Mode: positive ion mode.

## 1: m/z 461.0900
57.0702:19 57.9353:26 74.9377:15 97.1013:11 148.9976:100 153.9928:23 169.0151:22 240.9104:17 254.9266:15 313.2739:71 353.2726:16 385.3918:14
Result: Low-mass fragments fit 97.1013 C7H13+, 57.0702 C4H9+. RT 7.8 min.

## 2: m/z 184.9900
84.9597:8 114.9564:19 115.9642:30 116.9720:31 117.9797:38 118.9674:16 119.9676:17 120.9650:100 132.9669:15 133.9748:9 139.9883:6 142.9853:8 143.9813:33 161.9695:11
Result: Likely inorganic or metal-containing ion. Confidence 0.80. RT 7.6 min.

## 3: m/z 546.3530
86.0965:20[C5H12N+] 104.1071:100[C5H14NO+] 146.9819:14[C2H5NaO4P+] 184.0738:7 224.8275:3 230.0391:3 237.9510:3 250.9389:4 414.9574:4 487.2806:38[C23H45NaO7P+ (loss of C3H9N)] 489.4234:3 502.1017:4 546.3527:5[C26H54NNaO7P+ (precursor)]
Result: Ion C26H54NNaO7P+, likely [M+Na]+ of C26H54NO7P; structure open. Likely class: Glycerophospholipids. Confidence 0.96. RT 7.8 min.

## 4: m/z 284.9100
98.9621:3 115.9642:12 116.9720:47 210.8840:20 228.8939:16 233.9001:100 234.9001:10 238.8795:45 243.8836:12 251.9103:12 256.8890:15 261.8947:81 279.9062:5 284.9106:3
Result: Likely inorganic or metal-containing ion. Confidence 0.80. RT 7.6 min.

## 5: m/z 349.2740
95.0859:6[C7H11+] 112.0790:6 123.0807:30[C8H11O+] 179.1431:42[C12H19O+ (loss of C10H18O2)] 293.2105:12[C18H29O3+ (loss of C4H8)] 349.2749:100[C22H37O3+ (precursor)]
Result: Tentatively 12,15-Epoxy-13,14-dimethyleicosa-10,12,14-trienoic acid, CCCCCc1oc(C=CCCCCCCCCC(=O)O)c(C)c1C or a related isomer (C22H36O3, [M+H]+). Confidence 0.50. RT 7.9 min.
Chance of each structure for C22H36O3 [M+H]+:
  12,15-Epoxy-13,14-dimethyleicosa-10,12,14-trienoic acid, CCCCCc1oc(C=CCCCCCCCCC(=O)O)c(C)c1C, p=0.38
  other, p=0.62

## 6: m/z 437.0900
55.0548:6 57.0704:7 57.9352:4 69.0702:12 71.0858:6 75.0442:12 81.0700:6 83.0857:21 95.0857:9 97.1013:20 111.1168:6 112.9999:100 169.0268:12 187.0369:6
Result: Low-mass fragments fit 111.1168 C8H15+, 97.1013 C7H13+, 95.0857 C7H11+, 83.0857 C6H11+, 81.0700 C6H9+, 75.0442 C3H7O2+, 71.0858 C5H11+, 69.0702 C5H9+, 57.0704 C4H9+, 55.0548 C4H7+. Ranked ion formulas (unconfirmed): C14H22NaO14+ 0.44. RT 7.9 min.

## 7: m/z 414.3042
56.0500:23[C3H6N+] 61.0112:3 95.0855:5[C7H11+] 104.0529:74[C4H10NS+] 111.1464:2 133.0317:44[C5H9O2S+] 150.0585:100[C5H12NO2S+] 178.9895:3 299.3114:3 366.3020:11[C22H40NO3+ (loss of CH4S)]
Result: Probably FA 18:1 amide of methionine, C23H43NO3S, as [M+H]+. Confidence 0.79. RT 8.0 min.

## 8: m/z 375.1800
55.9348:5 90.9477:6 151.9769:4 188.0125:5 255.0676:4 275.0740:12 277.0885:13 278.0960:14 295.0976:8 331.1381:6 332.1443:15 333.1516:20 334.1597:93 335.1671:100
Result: Ion formula probably C22H23N4O2+. A better scan would help confirm this. Much of the strong signal is not assigned to this ion. RT 7.9 min.

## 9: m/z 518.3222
52.8933:3 67.8793:4 86.0966:9[C5H12N+] 104.1070:100[C5H14NO+] 146.9814:16[C2H5NaO4P+] 184.0745:7 459.2512:37 518.3217:7[C24H50NNaO7P+ (precursor)]
Result: Probably LPC 16:0, C24H50NO7P, as [M+Na]+. Confidence 0.72. RT 8.0 min.

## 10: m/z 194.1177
58.0656:18[C3H8N+ (loss of C8H8O2)] 70.9420:3 89.0597:2 107.0492:1 111.9685:11 112.9668:13 129.9790:6 130.9671:2 130.9774:8 133.0861:1 135.0441:61[C8H7O2+ (loss of C3H9N)] 148.9770:5 152.0816:1 194.1175:100[C11H16NO2+ (precursor)]
Result: Ion C11H16NO2+, likely [M]+ of C11H16NO2; structure open. Confidence 0.73. RT 7.8 min.
Chance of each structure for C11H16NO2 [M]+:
  (4-carboxyphenyl)methyl-trimethylazanium, C[N+](C)(C)Cc1ccc(C(=O)O)cc1, p=0.51
  other, p=0.49

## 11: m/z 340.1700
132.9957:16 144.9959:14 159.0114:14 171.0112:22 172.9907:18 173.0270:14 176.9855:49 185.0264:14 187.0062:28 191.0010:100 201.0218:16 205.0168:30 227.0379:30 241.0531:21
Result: No annotation. RT 7.9 min.

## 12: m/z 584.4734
87.0444:2 89.0598:100[C4H9O2+] 133.0860:68[C6H13O3+] 177.1122:17[C8H17O4+] 283.1753:2 371.2277:18[C16H35O9+]
Result: Tentatively CCCCCCCCCCCCCCOCCOCCOCCOCCOCCOCCOCCOCCO or a related isomer (C30H62O9, [M+NH4]+). Likely class: Organooxygen compounds. Confidence 0.60. RT 7.7 min.
Chance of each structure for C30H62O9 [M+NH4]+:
  CCCCCCCCCCCCCCOCCOCCOCCOCCOCCOCCOCCOCCO, p=0.60
  other, p=0.40

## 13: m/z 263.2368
67.0546:41[C5H7+ (loss of C13H24O)] 81.0701:70[C6H9+ (loss of C12H22O)] 93.0699:22[C7H9+ (loss of C11H22O)] 95.0855:79[C7H11+ (loss of C11H20O)] 107.0856:18[C8H11+ (loss of C10H20O)] 109.1012:51[C8H13+ (loss of C10H18O)] 121.1012:24[C9H13+ (loss of C9H18O)] 123.1168:24[C9H15+ (loss of C9H16O)] 133.1013:26[C10H13+ (loss of C8H18O)] 135.1168:19[C10H15+ (loss of C8H16O)] 147.1169:20[C11H15+ (loss of C7H16O)] 161.1326:20[C12H17+ (loss of C6H14O)] 245.2264:60[C18H29+ (loss of H2O)] 263.2368:100[C18H31O+ (precursor)]
Result: Composition C18H31O+; not identified further. Likely class: Fatty Acyls. Confidence 1.00. RT 7.9 min.

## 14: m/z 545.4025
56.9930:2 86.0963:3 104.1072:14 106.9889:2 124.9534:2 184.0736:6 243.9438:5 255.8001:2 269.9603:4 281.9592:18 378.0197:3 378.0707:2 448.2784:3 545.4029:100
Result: Low-mass fragments fit 104.1072 C5H14NO+, 86.0963 C5H12N+. RT 7.7 min.

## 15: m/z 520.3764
81.0701:3 86.0964:13[C5H12N+] 104.1071:48[C5H14NO+] 155.0108:3 184.0735:100[C5H15NO4P+] 217.1357:2 348.3629:22[C24H46N+ (loss of C3H9O6P)] 349.3684:3 366.3738:17[C24H48NO+ (loss of C3H7O5P)] 406.2618:2 502.3678:3
Result: Composition C27H55NO6P+; not identified further. Likely class: Glycerophospholipids. Confidence 0.95. RT 7.7 min.

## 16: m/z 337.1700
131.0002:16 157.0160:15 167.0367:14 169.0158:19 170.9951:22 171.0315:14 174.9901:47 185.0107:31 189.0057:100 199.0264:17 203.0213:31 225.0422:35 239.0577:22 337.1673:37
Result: Likely nickel adduct ion: NiC15H35O2S+. Confidence 0.66. RT 7.9 min.

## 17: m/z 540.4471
87.0442:4 89.0598:100 133.0860:71 177.1122:17 283.1764:5[C12H27O7+] 327.2017:26[C14H31O8+] 328.2055:2
Result: Tentatively CCCCCCCCCCCCCCOCCOCCOCCOCCOCCOCCOCCO or a related isomer (C28H58O8, [M+NH4]+). Likely class: Organooxygen compounds. Confidence 0.61. RT 7.7 min.
Chance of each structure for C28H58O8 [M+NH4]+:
  CCCCCCCCCCCCCCOCCOCCOCCOCCOCCOCCOCCO, p=0.61
  other, p=0.39

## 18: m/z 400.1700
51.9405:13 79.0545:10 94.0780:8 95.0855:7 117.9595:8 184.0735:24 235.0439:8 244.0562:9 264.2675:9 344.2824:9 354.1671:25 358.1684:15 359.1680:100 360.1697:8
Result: Low-mass fragments fit 95.0855 C7H11+, 79.0545 C6H7+. Ranked ion formulas (unconfirmed): C17H26N3O8+ 0.09. RT 7.8 min.

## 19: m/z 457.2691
50.0151:8[C4H2+•] 60.0274:7 134.9821:20[CH5NaO4P+] 157.8299:10 191.0080:15[C4H9NaO5P+] 237.0075:8 307.7833:9 331.2251:10 342.8272:9 457.2697:100[C22H43NaO6P+ (precursor)]
Result: Ion C22H43NaO6P+, likely [M+Na]+ of C22H43O6P; structure open. A better scan would help confirm this. Confidence 0.79. RT 7.9 min.

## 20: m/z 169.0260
57.0340:7[C3H5O+ (loss of CH5O4P)] 86.9412:6 104.9517:9 112.9999:100[CH6O4P+ (loss of C3H4O)] 117.9596:46 118.9600:4 118.9677:21 119.9572:12 126.9721:8 127.9682:5 135.9704:13 137.9678:6 140.9514:4 169.0261:23[C4H10O5P+ (precursor)]
Result: Ion C4H10O5P+, likely [M+H]+ of C4H9O5P; structure open. Likely class: Organic phosphoric acids and derivatives. A better scan would help confirm this. Confidence 0.84. RT 7.9 min.
Chance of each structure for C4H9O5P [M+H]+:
  methyl oxiran-2-ylmethyl hydrogen phosphate, COP(=O)(O)OCC1CO1, p=0.12
  COP1(=O)OCC(O)CO1, p=0.03
  other, p=0.85

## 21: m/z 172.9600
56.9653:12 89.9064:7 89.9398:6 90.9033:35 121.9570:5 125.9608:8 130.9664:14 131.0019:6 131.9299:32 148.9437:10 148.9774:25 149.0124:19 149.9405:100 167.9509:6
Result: Likely inorganic or metal-containing ion. Confidence 0.80. RT 7.8 min.

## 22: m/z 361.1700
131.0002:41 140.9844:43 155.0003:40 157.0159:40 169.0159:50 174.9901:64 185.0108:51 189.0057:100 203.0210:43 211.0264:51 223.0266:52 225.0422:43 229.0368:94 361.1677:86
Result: Likely nickel adduct ion: NiC17H35O2S+. Confidence 0.69. RT 7.8 min.

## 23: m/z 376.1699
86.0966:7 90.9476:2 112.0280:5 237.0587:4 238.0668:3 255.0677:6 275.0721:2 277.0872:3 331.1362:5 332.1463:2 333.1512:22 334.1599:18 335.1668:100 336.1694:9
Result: Neutral losses: C2H2O to 334.1599. Low-mass fragments fit 86.0966 C5H12N+. Ranked ion formulas (unconfirmed): C19H26N3O3S+ 0.23. RT 7.8 min.

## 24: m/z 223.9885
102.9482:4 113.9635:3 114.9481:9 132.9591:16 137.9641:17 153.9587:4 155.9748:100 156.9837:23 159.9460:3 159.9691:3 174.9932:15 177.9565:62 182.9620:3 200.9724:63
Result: Likely inorganic or metal-containing ion. Confidence 0.80. RT 7.7 min.

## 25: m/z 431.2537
81.0701:2 85.9475:2 95.0859:3[C7H11+] 112.9999:23 120.0806:4 121.1012:3[C9H13+] 134.9820:11[CH5NaO4P+] 166.0868:3 167.0903:3 169.0262:62 191.0086:18[C4H9NaO5P+] 194.0924:2 337.2706:9[C19H38NaO3+ (loss of CH3O3P)] 431.2538:100[C20H41NaO6P+ (precursor)]
Result: Ion formula probably C20H41NaO6P+. Confidence 0.54. RT 7.8 min.
Chance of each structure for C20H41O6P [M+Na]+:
  CCCCCCCCCCCCCCCC1OCC(COP(=O)(O)OC)O1 (in silico), p=0.13
  other, p=0.87

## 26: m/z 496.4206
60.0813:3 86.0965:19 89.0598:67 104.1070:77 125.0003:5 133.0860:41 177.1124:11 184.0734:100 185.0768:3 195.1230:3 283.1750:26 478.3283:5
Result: Low-mass fragments fit 133.0860 C6H13O3+, 104.1070 C5H14NO+, 89.0598 C4H9O2+, 86.0965 C5H12N+. RT 7.7 min.

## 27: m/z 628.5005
87.0443:3 89.0599:100[C4H9O2+] 133.0861:61[C6H13O3+] 177.1124:17[C8H17O4+] 184.0738:3 415.2544:8[C18H39O10+] 618.2675:2
Result: Tentatively CCCCCCCCCCCCCCOCCOCCOCCOCCOCCOCCOCCOCCOCCO or a related isomer (C32H66O10, [M+NH4]+). Likely class: Organooxygen compounds. Confidence 0.66. RT 7.7 min.
Chance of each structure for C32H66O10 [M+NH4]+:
  CCCCCCCCCCCCCCOCCOCCOCCOCCOCCOCCOCCOCCOCCO, p=0.66
  other, p=0.34

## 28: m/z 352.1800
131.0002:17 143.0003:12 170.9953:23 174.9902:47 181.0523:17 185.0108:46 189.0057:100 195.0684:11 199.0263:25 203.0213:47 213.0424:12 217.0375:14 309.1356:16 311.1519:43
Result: Likely metal adduct ion. Confidence 0.76. RT 7.6 min.

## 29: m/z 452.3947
62.9821:8 89.0598:100 107.0704:3 124.9371:3 133.0860:69 143.1645:2 151.0967:4[C6H15O4+] 156.9632:3 177.1124:11 239.1493:72[C10H23O6+] 421.2104:14
Result: Likely CCCCCCCCCCCCCCOCCOCCOCCOCCOCCO or a close isomer (C24H50O6, [M+NH4]+). Likely class: Organooxygen compounds. Confidence 0.74. RT 7.8 min.
Chance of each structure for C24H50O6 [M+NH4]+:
  CCCCCCCCCCCCCCOCCOCCOCCOCCOCCO, p=0.74
  other, p=0.26

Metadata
Species: Mus musculus
Mass spectrometer: Q Exactive
Study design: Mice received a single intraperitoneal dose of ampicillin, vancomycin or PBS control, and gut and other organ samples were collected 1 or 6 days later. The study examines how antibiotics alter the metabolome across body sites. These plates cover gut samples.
Material: jejunum
Extract: methanol-water (1:1)
Method: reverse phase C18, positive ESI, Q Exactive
Title: ABX 3D Mouse Plates 1-16
Repository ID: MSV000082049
